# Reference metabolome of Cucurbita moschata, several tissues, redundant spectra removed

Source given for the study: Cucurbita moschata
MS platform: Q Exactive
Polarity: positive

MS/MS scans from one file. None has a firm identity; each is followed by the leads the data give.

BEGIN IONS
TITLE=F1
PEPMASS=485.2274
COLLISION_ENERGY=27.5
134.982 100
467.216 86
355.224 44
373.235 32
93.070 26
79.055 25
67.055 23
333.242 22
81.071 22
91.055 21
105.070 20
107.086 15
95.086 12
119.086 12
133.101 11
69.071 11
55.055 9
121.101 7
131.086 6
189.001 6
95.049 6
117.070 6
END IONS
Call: By mass alone: 133.101 C10H13+, 131.086 C10H11+, 121.101 C9H13+, 119.086 C9H11+, 117.070 C9H9+, 107.086 C8H11+, 105.070 C8H9+, 95.086 C7H11+, 95.049 C6H7O+, 93.070 C7H9+, 91.055 C7H7+, 81.071 C6H9+, 79.055 C6H7+.

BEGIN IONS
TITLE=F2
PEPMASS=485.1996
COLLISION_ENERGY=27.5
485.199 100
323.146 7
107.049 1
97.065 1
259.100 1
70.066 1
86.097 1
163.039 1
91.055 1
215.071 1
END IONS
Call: By mass alone: 107.049 C7H7O+, 97.065 C6H9O+, 91.055 C7H7+, 86.097 C5H12N+, 70.066 C4H8N+.

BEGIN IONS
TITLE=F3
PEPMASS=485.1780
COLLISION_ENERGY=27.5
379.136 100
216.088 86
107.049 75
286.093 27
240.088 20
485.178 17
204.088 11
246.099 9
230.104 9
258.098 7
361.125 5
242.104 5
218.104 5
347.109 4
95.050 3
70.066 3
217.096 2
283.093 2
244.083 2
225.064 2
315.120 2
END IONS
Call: By mass alone: 107.049 C7H7O+.

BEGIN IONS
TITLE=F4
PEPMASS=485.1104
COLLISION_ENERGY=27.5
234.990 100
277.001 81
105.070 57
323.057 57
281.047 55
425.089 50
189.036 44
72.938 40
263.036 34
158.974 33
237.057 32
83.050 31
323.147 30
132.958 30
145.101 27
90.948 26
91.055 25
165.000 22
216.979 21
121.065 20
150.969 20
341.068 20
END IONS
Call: By mass alone: 145.101 C11H13+, 121.065 C8H9O+, 105.070 C8H9+, 91.055 C7H7+, 83.050 C5H7O+.

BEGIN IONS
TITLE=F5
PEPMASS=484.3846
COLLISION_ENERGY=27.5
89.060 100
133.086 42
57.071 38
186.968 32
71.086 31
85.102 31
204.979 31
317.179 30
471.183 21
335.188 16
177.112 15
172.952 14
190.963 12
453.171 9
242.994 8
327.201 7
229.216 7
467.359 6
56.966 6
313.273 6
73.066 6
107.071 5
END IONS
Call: [M+NH4]+ of C24H50O8; a weak lead is CCCCCCCCCCOCCOCCOCCOCCOCCOCCOCCO or something close to it.
Chance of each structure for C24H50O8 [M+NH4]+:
  61% CCCCCCCCCCOCCOCCOCCOCCOCCOCCOCCO
  39% something else
Fragment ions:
  57.071 C4H9+
  71.086 C5H11+
  73.066 C4H9O+
  85.102 C6H13+
  89.060 C4H9O2+
  107.071 C4H11O3+
  133.086 C6H13O3+
  177.112 C8H17O4+
  229.216 C14H29O2+
  327.201 C14H31O8+
  467.359 C24H51O8+ loss of NH3

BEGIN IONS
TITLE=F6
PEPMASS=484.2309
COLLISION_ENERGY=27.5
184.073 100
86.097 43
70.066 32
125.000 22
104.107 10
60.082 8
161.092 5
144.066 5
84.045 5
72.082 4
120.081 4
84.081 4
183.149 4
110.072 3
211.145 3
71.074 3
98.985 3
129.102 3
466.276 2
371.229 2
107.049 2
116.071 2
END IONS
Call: A weak lead: PC 12:1;O2, C20H38NO10P, [M+H]+.
Fragment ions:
  60.082 C3H10N+
  70.066 C4H8N+
  72.082 C4H10N+
  84.045 C4H6NO+
  84.081 C5H10N+
  86.097 C5H12N+
  104.107 C5H14NO+
  120.081 C8H10N+
  125.000 C2H6O4P+
  144.066 C6H10NO3+
  184.073 C5H15NO4P+

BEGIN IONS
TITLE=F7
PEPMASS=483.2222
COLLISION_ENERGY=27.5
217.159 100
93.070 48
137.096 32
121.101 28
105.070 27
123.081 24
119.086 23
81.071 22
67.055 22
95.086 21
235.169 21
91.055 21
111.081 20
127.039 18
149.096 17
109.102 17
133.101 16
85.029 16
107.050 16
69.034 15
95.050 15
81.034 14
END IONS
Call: Tentative formulas, best first: C24H35O10+ (score 0.85, explains 91%). The first would be C24H34O10 as [M+H]+. Under C24H35O10+: main product ions: 217.159 C15H21O+, 149.096 C10H13O+, 137.096 C9H13O+, 133.101 C10H13+, 127.039 C6H7O3+, 123.081 C8H11O+, 121.101 C9H13+, 119.086 C9H11+, 111.081 C7H11O+, 109.102 C8H13+, 107.050 C7H7O+, 105.070 C8H9+, 95.086 C7H11+, 95.050 C6H7O+, 93.070 C7H9+, 91.055 C7H7+, 85.029 C4H5O2+, 81.071 C6H9+, 81.034 C5H5O+, 69.034 C4H5O+, 67.055 C5H7+.

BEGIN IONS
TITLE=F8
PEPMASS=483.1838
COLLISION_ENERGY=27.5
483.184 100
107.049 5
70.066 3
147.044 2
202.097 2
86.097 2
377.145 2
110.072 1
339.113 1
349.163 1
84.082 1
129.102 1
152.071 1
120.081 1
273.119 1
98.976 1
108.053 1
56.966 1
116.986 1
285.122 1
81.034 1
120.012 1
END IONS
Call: By mass alone: 152.071 C8H10NO2+, 129.102 C6H13N2O+, 120.081 C8H10N+, 110.072 C5H8N3+, 107.049 C7H7O+, 86.097 C5H12N+, 81.034 C5H5O+.

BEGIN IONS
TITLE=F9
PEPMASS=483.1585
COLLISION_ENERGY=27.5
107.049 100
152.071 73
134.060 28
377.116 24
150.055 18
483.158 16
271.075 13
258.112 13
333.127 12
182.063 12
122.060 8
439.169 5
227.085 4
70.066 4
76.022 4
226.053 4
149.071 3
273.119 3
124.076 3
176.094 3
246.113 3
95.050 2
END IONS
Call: Tentative formulas, best first: C25H27N2O6S+ (score 0.69, explains 91%). The first would be C25H26N2O6S as [M+H]+. Under C25H27N2O6S+: main product ions: 439.169 C24H27N2O4S+, 377.116 C18H21N2O5S+, 333.127 C17H21N2O3S+, 271.075 C11H15N2O4S+, 258.112 C15H16NO3+, 227.085 C10H15N2O2S+, 182.063 C9H12NOS+, 152.071 C8H10NO2+, 150.055 C8H8NO2+, 134.060 C8H8NO+, 122.060 C7H8NO+, 107.049 C7H7O+, 70.066 C4H8N+.

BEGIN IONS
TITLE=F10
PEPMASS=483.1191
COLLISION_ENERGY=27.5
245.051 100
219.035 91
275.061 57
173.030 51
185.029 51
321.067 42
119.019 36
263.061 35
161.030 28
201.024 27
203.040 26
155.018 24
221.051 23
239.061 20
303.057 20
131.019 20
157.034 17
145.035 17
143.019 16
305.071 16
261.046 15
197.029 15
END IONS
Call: Precursor loses C6H10O5 to 321.067, C6H12O6 to 303.057.

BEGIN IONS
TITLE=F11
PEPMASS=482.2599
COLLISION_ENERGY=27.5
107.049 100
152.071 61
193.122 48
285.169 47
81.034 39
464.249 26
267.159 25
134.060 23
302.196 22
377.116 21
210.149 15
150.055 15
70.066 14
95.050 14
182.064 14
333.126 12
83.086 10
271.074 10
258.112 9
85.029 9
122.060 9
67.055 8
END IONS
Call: By mass alone: 152.071 C8H10NO2+, 150.055 C8H8NO2+, 122.060 C7H8NO+, 107.049 C7H7O+, 95.050 C6H7O+, 85.029 C4H5O2+, 83.086 C6H11+, 81.034 C5H5O+.

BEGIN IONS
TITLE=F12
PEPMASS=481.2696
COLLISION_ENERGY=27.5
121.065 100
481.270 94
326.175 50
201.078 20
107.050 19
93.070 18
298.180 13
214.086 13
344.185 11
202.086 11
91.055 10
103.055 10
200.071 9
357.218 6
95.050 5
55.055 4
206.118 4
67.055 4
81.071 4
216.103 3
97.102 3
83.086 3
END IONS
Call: By mass alone: 121.065 C8H9O+, 107.050 C7H7O+, 103.055 C8H7+, 93.070 C7H9+, 91.055 C7H7+.

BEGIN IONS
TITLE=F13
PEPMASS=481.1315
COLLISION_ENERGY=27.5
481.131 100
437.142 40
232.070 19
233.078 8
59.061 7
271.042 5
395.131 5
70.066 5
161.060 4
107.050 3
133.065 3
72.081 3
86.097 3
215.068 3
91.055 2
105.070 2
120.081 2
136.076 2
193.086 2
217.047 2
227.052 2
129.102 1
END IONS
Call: By mass alone: 133.065 C9H9O+, 107.050 C7H7O+, 105.070 C8H9+, 91.055 C7H7+, 86.097 C5H12N+, 72.081 C4H10N+.

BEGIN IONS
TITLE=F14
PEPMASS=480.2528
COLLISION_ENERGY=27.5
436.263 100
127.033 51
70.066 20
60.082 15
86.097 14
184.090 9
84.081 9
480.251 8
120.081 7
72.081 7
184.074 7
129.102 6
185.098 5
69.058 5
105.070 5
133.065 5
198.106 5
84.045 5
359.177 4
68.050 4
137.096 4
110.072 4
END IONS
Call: Tentative formulas, best first: C24H38N3O5S+ (score 0.29, explains 84%). By mass alone: 129.102 C6H13N2O+, 120.081 C8H10N+, 105.070 C8H9+, 86.097 C5H12N+, 84.081 C5H10N+, 72.081 C4H10N+.

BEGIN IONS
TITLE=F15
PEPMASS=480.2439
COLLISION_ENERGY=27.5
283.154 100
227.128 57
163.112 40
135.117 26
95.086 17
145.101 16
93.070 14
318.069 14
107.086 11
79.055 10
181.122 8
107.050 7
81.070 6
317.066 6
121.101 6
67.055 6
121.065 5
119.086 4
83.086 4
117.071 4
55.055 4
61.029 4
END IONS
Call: C21H38NO11+; most likely C21H34O11 as [M+NH4]+. No structure assigned.
Fragment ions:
  67.055 C5H7+
  79.055 C6H7+
  81.070 C6H9+
  83.086 C6H11+
  93.070 C7H9+
  95.086 C7H11+
  107.050 C7H7O+
  107.086 C8H11+
  119.086 C9H11+
  121.065 C8H9O+
  121.101 C9H13+
  135.117 C10H15+
  145.101 C11H13+
  163.112 C11H15O+
  181.122 C11H17O2+
  227.128 C12H19O4+
